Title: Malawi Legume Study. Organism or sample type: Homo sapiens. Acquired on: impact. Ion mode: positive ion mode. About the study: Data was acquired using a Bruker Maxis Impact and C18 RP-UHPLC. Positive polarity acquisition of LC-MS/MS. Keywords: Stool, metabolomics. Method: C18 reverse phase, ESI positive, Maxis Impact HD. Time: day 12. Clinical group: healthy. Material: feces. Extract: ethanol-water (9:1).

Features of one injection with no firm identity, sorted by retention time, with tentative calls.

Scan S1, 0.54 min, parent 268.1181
{"mass_to_charge": [105.0659,118.0644,119.1008,120.0789,121.0809,134.0965,140.0166,144.0804,162.0903,163.9727,164.1016,166.0845,182.0300,198.9578,208.0462,222.1120,223.0054,268.1198], "h": [14,9,11,100,17,18,29,16,35,12,10,23,32,11,10,50,9,64], "ann": ["","C8H8N+ (C5H10O5 lost)","","","","C9H12N+ (C4H6O5 lost)","","C10H10N+ (C3H8O5 lost)","C10H12NO+ (C3H6O4 lost)","","","","","","","C12H16NO3+ (CH2O2 lost)","","C13H18NO5+ (precursor)"]}
Likely formula C13H17NO5 ([M+H]+, ion C13H18NO5+).
Ranked candidates for C13H17NO5 [M+H]+: 2-[[2-(2-hydroxyethoxy)acetyl]amino]-3-phenylpropanoic acid, O=C(COCCO)NC(Cc1ccccc1)C(=O)O 0.14; none of these 0.86

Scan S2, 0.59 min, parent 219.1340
{"mass_to_charge": [86.0966,98.0966,105.0310,106.0198,116.0501,116.9461,132.1018,172.0183,173.1313,174.1309,175.0945,178.9740,195.0572,197.1088,201.1178,217.0430,217.1537,219.1348], "h": [13,4,4,6,7,4,50,5,40,4,4,4,4,5,10,4,4,100], "ann": ["C5H12N+ (C4H7NO4 lost)","C6H12N+ (C3H7NO4 lost)","","","C8H6N+ (CH13NO4 lost)","","C6H14NO2+ (C3H5NO2 lost)","","","","","","","","","","","C9H19N2O4+ (precursor)"]}
Tentatively Serylleucine, CC(C)CC(NC(=O)C(N)CO)C(=O)O or a related isomer (C9H18N2O4, [M+H]+).
Ranked candidates for C9H18N2O4 [M+H]+: Serylleucine, CC(C)CC(NC(=O)C(N)CO)C(=O)O 0.23; CC(C)CC(NC(=O)C(O)CN)C(=O)O 0.05; Ser-Ile, CCC(C)C(NC(=O)C(N)CO)C(=O)O 0.05; none of these 0.67

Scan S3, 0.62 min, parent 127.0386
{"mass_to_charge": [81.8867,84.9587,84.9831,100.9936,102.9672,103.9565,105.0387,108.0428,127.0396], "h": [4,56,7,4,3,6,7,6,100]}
Tentative composition C6H7O3+. A better scan would help confirm this.

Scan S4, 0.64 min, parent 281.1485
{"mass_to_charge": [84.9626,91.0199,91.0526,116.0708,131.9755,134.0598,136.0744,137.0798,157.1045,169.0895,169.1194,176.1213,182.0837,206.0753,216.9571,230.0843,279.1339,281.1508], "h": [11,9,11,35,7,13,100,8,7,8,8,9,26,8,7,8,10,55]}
Ion formula C14H21N2O4+; adduct and structure open. A better scan would help confirm this.

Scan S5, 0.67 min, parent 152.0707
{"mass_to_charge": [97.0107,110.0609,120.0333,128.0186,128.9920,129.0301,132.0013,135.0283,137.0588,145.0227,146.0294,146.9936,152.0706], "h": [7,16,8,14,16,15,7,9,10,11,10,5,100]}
Likely formula C8H9NO2 ([M+H]+, ion C8H10NO2+).

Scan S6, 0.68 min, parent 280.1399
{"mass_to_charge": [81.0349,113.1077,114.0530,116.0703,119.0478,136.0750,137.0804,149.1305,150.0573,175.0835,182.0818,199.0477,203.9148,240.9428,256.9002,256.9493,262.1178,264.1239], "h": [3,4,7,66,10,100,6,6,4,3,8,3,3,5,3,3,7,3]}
By mass alone: 116.0703 C5H10NO2+. Candidate ion formulas, none certain: C11H22NO7+ (score 0.47, explains 51%). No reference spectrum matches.

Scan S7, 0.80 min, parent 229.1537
{"mass_to_charge": [76.0300,86.0965,113.9567,115.9730,116.0177,116.0700,120.0781,136.0119,139.0984,163.9385,166.1034,181.9557,186.9540,204.9683,216.1093,218.0676,219.0335,229.1543], "h": [3,44,3,4,3,64,3,3,5,4,4,8,7,5,5,4,3,100], "ann": ["","C5H12N+ (C6H9NO3 lost)","","","","C5H10NO2+ (C6H11NO lost)","","","","","","","","","","","","C11H21N2O3+ (precursor)"]}
Likely formula C11H20N2O3 ([M+H]+, ion C11H21N2O3+). A better scan would help confirm this.
Ranked candidates for C11H20N2O3 [M+H]+: H-Ile-Pro-OH, CCC(C)C(N)C(=O)N1CCCC1C(=O)O 0.09; Leucylproline, CC(C)CC(N)C(=O)N1CCCC1C(=O)O 0.07; none of these 0.84

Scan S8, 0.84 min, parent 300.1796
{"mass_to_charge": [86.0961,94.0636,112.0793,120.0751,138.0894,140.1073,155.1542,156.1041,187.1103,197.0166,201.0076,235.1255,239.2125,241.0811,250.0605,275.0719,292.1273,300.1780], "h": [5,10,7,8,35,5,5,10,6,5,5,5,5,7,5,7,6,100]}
Tentative composition C15H26NO5+.

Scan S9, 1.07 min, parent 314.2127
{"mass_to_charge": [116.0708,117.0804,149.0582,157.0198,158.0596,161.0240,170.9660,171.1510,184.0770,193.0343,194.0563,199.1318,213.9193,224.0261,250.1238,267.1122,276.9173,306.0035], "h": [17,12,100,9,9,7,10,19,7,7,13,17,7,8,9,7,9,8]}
Tentative composition C20H28NO2+.

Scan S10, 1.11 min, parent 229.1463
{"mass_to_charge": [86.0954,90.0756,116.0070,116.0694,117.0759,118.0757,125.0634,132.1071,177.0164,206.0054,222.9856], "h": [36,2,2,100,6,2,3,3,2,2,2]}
By mass alone: 86.0954 C5H12N+. No confident formula. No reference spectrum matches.

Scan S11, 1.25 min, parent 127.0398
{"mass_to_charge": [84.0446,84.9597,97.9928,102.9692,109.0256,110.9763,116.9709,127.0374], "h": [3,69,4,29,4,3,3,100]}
Likely inorganic or metal-containing ion.

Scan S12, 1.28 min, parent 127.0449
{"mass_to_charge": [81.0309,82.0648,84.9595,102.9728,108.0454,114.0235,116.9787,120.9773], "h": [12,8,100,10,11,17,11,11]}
Likely inorganic or metal-containing ion.

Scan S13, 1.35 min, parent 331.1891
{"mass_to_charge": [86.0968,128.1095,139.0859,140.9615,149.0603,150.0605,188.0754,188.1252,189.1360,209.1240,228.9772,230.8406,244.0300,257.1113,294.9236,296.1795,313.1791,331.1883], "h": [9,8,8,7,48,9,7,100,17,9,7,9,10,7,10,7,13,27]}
Tentative composition C18H28NaO4+. A better scan would help confirm this. Some main peaks are unassigned, so the spectrum may be mixed.

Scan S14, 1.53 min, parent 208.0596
{"mass_to_charge": [136.0763,143.9967,147.0216,156.9787,161.9660,162.0545,184.9702,189.0902,190.0471,193.1399,195.9639,208.0630], "h": [10,14,6,10,6,100,4,5,7,9,7,12], "ann": ["C8H10NO+ (C2O3 lost)","","","","","C9H8NO2+ (CH2O2 lost)","","","","","","C10H10NO4+ (precursor)"]}
Likely formula C10H9NO4 ([M+H]+, ion C10H10NO4+). A better scan would help confirm this.

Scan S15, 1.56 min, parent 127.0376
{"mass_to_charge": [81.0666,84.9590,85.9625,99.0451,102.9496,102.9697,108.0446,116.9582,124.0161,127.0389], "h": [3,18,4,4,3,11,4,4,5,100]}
Likely inorganic or metal-containing ion. A better scan would help confirm this.

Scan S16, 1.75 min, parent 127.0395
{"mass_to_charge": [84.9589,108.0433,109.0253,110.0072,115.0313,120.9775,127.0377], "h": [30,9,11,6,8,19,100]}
Tentative composition C6H7O3+. A better scan would help confirm this.

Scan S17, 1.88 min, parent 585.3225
{"mass_to_charge": [143.1172,168.0177,171.1121,195.1050,217.1205,259.9143,314.1724,315.1784,326.1996,333.9976,385.2083,387.3980,415.2235,458.8315,462.9805,463.9824,486.2705,585.3235], "h": [12,8,26,8,22,8,100,15,8,11,9,8,23,9,8,8,8,60], "ann": ["C7H15N2O+","","C8H15N2O2+","","C10H13N6+","","C14H24N3O5+","","","","C17H29N4O6+","","C23H31N2O5+ (C3H14N4O4 lost)","","","","","C26H45N6O9+ (precursor)"]}
Likely formula C26H44N6O9 ([M+H]+, ion C26H45N6O9+). A better scan would help confirm this.
Ranked candidates for C26H44N6O9 [M+H]+: CC(N)C(=O)NC(C(=O)NC(C(=O)N1CCCC1C(=O)N1CCCC1C(=O)NC(C(=O)O)C(C)O)C(C)O)C(C)C (in silico) 0.12; none of these 0.88

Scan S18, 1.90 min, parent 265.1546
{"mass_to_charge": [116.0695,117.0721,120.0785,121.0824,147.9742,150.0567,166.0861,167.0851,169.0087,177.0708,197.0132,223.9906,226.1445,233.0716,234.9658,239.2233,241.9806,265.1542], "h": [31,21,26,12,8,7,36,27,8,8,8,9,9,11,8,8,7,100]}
Likely formula C14H20N2O3 ([M+H]+, ion C14H21N2O3+).

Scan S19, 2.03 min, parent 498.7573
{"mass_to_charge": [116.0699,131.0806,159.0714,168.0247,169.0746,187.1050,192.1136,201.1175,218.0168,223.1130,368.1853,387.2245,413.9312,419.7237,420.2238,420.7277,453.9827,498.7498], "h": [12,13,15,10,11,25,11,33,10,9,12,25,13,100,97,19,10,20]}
By mass alone: 131.0806 C5H11N2O2+, 116.0699 C5H10NO2+. No confident formula. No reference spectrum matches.

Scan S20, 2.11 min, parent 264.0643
{"mass_to_charge": [111.1158,112.0771,116.0705,120.0504,120.0801,121.0836,142.0548,161.8406,172.9868,179.0696,196.0886,218.0854,242.9788,245.0738], "h": [3,3,100,3,86,15,2,3,3,3,2,2,2,2], "ann": ["","","C5H10NO2+ (C6H5NaOS lost)","","C8H10N+ (C3H5NaO3S lost)","","","","","","","","",""]}
Tentative composition C11H15NNaO3S+. This ion alone may not settle the call.

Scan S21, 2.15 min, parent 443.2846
{"mass_to_charge": [86.0934,101.0930,189.0842,199.1867,201.0884,207.1100,215.1346,217.1171,245.0190,257.0211,285.9205,343.9875,354.9486,369.1985,383.9134,395.6784,395.9709,441.2514], "h": [9,15,8,8,11,9,9,100,12,10,12,8,8,8,9,16,10,12], "ann": ["","","","","C8H13N2O4+","","","C9H17N2O4+","","","","","","","","","",""]}
Tentative composition C21H39N4O6+. A better scan would help confirm this.

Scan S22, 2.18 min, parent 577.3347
{"mass_to_charge": [126.0528,138.0547,141.1005,169.0943,177.0552,213.1224,214.1276,266.1484,266.1845,319.0749,337.2191,338.2224,344.1695,365.2146,388.1485,434.2961,528.9018,577.3351], "h": [12,8,16,33,7,100,7,32,11,8,7,11,7,45,7,9,7,40], "ann": ["","C7H8NO2+","","","C10H9O3+","C10H17N2O3+","","","","","","C21H28N3O+","","C13H29N6O6+","C19H22N3O6+ (C9H23N3O lost)","C19H40N5O6+ (C9H5NO lost)","","C28H45N6O7+ (precursor)"]}
Likely formula C28H44N6O7 ([M+H]+, ion C28H45N6O7+).
Ranked candidates for C28H44N6O7 [M+H]+: CC(N)C(=O)N1CCCC1C(=O)N1CCCC1C(=O)NC(C(=O)N1CCCC1C(=O)N1CCCC1C(=O)O)C(C)C (in silico) 0.19; none of these 0.81

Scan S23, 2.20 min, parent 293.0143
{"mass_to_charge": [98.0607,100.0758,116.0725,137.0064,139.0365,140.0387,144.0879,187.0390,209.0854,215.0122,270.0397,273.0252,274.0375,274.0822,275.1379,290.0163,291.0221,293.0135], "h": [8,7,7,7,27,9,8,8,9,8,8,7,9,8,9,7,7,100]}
Tentative composition C9H10N4NaO2S2+. A better scan would help confirm this.

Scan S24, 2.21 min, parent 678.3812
{"mass_to_charge": [145.0964,169.0959,169.1358,195.1147,217.1177,266.1473,267.1562,294.1869,314.1737,315.1752,337.1257,337.2213,363.9834,367.8665,510.3021,542.5569,600.2941,678.3845], "h": [10,19,13,26,56,31,21,10,87,14,10,17,9,10,10,11,11,100], "ann": ["C6H13N2O2+","","","","C9H17N2O4+","","","","","","","","","","C23H40N7O6+ (C9H12O3 lost)","","","C32H52N7O9+ (precursor)"]}
Likely formula C32H51N7O9 ([M+H]+, ion C32H52N7O9+). Likely class: Polypeptides. A better scan would help confirm this.
Ranked candidates for C32H51N7O9 [M+H]+: CC(N)C(=O)N1CCCC1C(=O)N1CCCC1C(=O)NC(C(=O)N1CCCC1C(=O)N1CCCC1C(=O)NC(C(=O)O)C(C)O)C(C)C (in silico) 0.18; none of these 0.82

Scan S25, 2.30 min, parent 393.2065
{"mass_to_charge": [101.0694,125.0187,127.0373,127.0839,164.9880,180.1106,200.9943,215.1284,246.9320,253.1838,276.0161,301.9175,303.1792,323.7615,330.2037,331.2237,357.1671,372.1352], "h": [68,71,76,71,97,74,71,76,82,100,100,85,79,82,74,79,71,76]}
Tentative composition C16H34NaO9+. This ion alone may not settle the call.
